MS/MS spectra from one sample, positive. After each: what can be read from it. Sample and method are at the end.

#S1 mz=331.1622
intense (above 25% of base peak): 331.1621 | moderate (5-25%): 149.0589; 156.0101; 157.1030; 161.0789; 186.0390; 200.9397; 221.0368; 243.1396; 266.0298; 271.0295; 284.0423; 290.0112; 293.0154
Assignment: Ion formula probably C16H24N2NaO4+. A better scan would help confirm this. RT 2.2 min.

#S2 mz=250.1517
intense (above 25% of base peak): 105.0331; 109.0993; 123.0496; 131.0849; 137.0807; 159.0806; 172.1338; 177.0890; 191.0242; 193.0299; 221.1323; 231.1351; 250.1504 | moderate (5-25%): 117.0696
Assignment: No annotation. RT 2.9 min.

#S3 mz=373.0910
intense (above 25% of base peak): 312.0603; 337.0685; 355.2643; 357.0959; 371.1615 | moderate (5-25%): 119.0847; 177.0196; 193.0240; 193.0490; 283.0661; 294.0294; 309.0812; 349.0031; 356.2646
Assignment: Ion formula probably C19H17O8+. Some main peaks are unassigned, so the spectrum may be mixed. RT 3.1 min.

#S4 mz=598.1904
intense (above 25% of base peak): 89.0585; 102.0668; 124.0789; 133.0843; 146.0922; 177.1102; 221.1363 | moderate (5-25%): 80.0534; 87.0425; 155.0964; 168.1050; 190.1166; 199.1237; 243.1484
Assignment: Small ions: 89.0585 C4H9O2+. Possible markers: 89.0585 (polyethylene glycol unit). RT 4.3 min.

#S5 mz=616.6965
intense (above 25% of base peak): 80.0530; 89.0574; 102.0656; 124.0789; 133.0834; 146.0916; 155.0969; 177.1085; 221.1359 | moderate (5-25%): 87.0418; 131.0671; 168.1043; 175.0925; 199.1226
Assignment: Small ions: 146.0916 C5H12N3O2+, 102.0656 C3H8N3O+. RT 4.4 min.

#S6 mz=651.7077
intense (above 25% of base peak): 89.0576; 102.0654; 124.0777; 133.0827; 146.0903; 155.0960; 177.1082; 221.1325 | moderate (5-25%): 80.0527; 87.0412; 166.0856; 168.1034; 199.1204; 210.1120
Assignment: Small ions: 168.1034 C9H14NO2+, 102.0654 C3H8N3O+. RT 4.4 min.

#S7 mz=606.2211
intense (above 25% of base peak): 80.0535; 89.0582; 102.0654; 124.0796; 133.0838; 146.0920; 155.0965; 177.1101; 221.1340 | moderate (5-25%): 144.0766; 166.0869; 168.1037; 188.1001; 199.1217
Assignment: Ion formula probably C33H33N3NaO7+. Another ion of the same compound would help confirm this. RT 4.4 min.
Peaks: 102.0654 C3H8N3O+; 144.0766 C5H10N3O2+; 146.0920 C5H12N3O2+; 166.0869 C9H12NO2+; 188.1001 C5H15N3NaO3+; 221.1340 C17H17+

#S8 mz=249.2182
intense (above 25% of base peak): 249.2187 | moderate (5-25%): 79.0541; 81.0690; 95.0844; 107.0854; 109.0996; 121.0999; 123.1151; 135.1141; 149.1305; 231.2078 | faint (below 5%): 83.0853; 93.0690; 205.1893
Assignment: Losses from the precursor: H2O to 231.2078. Small ions: 83.0853 C6H11+. Ranked ion formulas (unconfirmed): C15H30NaO+ (score 0.10, explains 84%). RT 5.1 min.

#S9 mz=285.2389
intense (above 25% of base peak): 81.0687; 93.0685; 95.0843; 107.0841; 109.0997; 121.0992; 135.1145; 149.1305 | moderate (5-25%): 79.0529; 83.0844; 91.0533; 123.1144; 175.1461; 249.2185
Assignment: Losses from the precursor: 2 H2O to 249.2185. Small ions: 83.0844 C6H11+. RT 5.1 min.

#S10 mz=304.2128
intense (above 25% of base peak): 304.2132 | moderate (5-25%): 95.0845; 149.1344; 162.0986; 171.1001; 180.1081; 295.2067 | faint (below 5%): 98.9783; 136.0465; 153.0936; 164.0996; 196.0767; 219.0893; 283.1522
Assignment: No annotation. RT 5.1 min.

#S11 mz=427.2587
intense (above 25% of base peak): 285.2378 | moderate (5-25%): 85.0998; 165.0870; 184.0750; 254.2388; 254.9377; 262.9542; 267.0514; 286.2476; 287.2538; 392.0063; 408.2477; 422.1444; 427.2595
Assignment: Not annotated. RT 5.2 min.

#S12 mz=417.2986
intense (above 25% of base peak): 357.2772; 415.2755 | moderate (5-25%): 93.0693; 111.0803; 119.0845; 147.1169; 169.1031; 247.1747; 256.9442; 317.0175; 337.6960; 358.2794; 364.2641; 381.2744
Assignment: Ion formula probably C26H41O4+. A better scan would help confirm this. RT 5.2 min.

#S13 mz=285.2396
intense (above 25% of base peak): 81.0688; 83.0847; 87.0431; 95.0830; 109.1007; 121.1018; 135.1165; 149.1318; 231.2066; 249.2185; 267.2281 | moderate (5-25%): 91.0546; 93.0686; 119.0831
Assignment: Losses from the precursor: H2O to 267.2281, 2 H2O to 249.2185, 3 H2O to 231.2066. Small ions: 87.0431 C4H7O2+, 83.0847 C6H11+. RT 5.5 min.

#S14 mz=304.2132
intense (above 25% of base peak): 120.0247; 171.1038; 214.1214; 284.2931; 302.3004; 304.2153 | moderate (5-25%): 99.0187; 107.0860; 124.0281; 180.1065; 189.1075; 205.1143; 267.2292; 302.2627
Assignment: No annotation. RT 5.5 min.

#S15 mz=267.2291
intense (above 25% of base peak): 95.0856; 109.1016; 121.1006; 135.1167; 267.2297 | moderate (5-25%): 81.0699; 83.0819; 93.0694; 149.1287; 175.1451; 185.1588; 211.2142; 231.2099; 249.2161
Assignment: Unassigned. RT 5.6 min.

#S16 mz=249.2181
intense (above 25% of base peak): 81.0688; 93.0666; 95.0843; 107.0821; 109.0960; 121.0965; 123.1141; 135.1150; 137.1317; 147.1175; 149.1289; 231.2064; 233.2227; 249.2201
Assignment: Losses from the precursor: H2O to 231.2064. Small ions: 121.0965 C4H13N2O2+. RT 5.7 min.

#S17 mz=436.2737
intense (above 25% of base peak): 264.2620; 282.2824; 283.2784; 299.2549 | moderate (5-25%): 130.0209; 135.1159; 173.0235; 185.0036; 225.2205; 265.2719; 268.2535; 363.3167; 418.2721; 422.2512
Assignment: No confident match or formula. RT 5.8 min.

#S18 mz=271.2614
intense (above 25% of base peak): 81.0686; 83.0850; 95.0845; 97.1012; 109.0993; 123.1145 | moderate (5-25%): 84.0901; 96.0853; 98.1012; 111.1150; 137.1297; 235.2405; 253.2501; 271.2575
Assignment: Losses from the precursor: H2O to 253.2501. Small ions: 97.1012 C7H13+, 83.0850 C6H11+. RT 6.1 min.

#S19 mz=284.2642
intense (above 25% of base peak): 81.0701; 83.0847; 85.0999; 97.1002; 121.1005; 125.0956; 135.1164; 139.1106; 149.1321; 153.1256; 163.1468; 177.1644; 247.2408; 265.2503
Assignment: The ion is C18H35O2+. What was isolated is the M+1 isotope of that ion. RT 6.4 min.

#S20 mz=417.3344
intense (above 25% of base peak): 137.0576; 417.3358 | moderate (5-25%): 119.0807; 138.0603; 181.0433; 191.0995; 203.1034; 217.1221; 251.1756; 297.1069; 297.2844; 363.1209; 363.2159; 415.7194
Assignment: Ion formula probably C27H45O3+. A better scan would help confirm this. Some main peaks are unassigned, so the spectrum may be mixed. RT 6.4 min.

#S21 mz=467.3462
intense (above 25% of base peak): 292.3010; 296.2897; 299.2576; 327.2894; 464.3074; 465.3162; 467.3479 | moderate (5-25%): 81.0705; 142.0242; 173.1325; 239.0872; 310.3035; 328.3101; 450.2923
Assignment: Small ions: 173.1325 C13H17+, 81.0705 C6H9+. RT 6.4 min.

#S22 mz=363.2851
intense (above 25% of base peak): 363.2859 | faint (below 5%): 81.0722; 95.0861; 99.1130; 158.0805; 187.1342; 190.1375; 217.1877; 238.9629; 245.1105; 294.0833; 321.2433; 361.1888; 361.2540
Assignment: The ion is C21H40NaO3+. Another ion of the same compound would help confirm this. RT 6.5 min.

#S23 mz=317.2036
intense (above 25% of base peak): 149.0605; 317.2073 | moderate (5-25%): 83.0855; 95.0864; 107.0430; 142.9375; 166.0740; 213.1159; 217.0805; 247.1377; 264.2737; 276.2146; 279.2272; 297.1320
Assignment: Small ions: 95.0864 C7H11+, 83.0855 C6H11+. RT 6.8 min.

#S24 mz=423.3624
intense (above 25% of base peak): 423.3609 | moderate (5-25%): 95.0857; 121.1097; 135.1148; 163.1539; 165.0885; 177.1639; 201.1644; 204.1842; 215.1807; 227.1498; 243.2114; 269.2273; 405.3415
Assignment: Ion formula probably C30H47O+. RT 6.9 min.

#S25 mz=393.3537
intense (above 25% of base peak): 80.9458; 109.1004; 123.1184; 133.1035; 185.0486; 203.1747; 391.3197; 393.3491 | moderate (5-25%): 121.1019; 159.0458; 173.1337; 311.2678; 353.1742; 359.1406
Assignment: Small ions: 173.1337 C13H17+, 121.1019 C9H13+. RT 7.3 min.

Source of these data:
Source: Homo sapiens
Acquired on: impact
Study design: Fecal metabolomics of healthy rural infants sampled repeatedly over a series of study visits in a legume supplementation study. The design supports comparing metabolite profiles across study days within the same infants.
Extract: ethanol-water (9:1)
Material: feces
Time: day 18
Method: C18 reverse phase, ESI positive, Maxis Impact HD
Clinical group: healthy
Data set: Malawi Legume Study
Keywords: Stool, metabolomics
